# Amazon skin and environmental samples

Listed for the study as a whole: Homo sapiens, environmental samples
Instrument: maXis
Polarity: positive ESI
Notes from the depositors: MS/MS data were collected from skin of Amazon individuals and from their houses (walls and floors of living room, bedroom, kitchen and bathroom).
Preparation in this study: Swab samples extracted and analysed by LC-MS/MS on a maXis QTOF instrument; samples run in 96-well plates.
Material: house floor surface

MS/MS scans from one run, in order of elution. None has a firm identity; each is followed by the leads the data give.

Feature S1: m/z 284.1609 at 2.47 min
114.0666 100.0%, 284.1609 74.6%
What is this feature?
Ion formula probably C13H22N3O4+. This spectrum alone may not be enough to confirm it. Estimated probability 0.61.
Chance of each structure for C13H21N3O4 [M+H]+: 9% Pro-Ala-Pro, CC(NC(=O)C1CCCN1)C(=O)N1CCCC1C(=O)O; 5% Ala-Pro-Pro, CC(N)C(=O)N1CCCC1C(=O)N1CCCC1C(=O)O; 86% none of these
Peak formulas, by exact mass: 114.0666 C4H8N3O+ (loss of C9H14O3); 284.1609 C13H22N3O4+ precursor

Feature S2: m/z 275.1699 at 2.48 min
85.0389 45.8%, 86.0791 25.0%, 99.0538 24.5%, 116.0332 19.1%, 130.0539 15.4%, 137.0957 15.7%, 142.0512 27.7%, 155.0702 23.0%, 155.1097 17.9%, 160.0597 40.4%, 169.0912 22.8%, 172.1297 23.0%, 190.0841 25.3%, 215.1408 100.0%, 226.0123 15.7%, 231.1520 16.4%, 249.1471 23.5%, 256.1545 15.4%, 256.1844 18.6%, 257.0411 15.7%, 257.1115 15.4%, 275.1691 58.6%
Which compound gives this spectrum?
Low-mass fragments fit 116.0332 C4H6NO3+, 85.0389 C3H5N2O+. Formula: undetermined. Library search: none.

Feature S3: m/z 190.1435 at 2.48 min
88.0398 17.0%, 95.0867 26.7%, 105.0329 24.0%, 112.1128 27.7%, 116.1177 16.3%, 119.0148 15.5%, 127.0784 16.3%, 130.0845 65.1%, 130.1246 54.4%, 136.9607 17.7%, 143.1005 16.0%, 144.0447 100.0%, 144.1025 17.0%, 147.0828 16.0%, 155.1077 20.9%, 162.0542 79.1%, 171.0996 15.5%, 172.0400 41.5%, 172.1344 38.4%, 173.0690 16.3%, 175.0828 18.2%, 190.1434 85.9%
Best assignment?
Ion formula probably C9H20NO3+.

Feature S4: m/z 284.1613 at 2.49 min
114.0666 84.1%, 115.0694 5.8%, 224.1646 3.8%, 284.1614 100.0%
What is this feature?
Candidate ion formulas, none certain: C13H22N3O4+ 0.85. If right, neutral C13H21N3O4, [M+H]+. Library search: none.

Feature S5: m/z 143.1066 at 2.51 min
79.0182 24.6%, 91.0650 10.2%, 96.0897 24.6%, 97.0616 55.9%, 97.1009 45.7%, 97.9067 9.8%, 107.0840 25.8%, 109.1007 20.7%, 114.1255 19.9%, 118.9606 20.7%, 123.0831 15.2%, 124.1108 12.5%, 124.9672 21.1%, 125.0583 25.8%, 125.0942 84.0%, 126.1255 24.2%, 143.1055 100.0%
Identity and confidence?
C8H15O2+; most likely C8H14O2 as [M+H]+. No structure assigned.

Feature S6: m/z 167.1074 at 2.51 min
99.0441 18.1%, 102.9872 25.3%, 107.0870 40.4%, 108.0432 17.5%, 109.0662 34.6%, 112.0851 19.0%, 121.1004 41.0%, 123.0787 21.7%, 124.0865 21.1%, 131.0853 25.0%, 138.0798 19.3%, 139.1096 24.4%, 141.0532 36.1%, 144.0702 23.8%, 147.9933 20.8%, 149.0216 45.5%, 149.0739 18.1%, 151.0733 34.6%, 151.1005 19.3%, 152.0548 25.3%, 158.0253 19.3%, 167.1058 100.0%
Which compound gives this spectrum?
C10H15O2+; most likely C10H14O2 as [M+H]+. No structure assigned. Some main peaks are unassigned, so the spectrum may be mixed.

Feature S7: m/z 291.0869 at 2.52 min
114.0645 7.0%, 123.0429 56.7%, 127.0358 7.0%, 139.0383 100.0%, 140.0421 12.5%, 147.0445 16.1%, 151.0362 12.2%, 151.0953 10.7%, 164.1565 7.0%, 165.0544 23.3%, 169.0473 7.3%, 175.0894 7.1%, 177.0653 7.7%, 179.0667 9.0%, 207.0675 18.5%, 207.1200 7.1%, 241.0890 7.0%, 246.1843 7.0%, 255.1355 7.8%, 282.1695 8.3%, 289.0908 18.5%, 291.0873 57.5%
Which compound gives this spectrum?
[M+H]+ of C15H14O6; a weak lead is epicatechin, Oc1cc(O)c2c(c1)OC(c1ccc(O)c(O)c1)C(O)C2 or something close to it. Class: Flavonoids. Estimated probability 0.52.
Chance of each structure for C15H14O6 [M+H]+: 32% epicatechin, Oc1cc(O)c2c(c1)OC(c1ccc(O)c(O)c1)C(O)C2; 5% O=C1C=CC(C2Oc3cc(O)cc(O)c3CC2O)CC1=O; 4% 2-(2,3-dihydroxyphenyl)-3,4-dihydro-2H-chromene-3,5,7-triol, Oc1cc(O)c2c(c1)OC(c1cccc(O)c1O)C(O)C2; 59% none of these
Peak formulas, by exact mass: 139.0383 C7H7O3+ (loss of C8H8O3); 147.0445 C9H7O2+ (loss of C6H8O4); 165.0544 C9H9O3+ (loss of C6H6O3); 291.0873 C15H15O6+ precursor

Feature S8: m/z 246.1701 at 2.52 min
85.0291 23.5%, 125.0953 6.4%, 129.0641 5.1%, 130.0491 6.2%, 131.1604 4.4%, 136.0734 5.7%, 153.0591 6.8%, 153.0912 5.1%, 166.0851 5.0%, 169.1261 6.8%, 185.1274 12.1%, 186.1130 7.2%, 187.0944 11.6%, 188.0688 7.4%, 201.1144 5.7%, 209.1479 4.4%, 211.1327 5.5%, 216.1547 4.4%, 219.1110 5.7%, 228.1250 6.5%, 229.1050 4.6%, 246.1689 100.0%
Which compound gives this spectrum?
Ion formula probably C12H24NO4+.
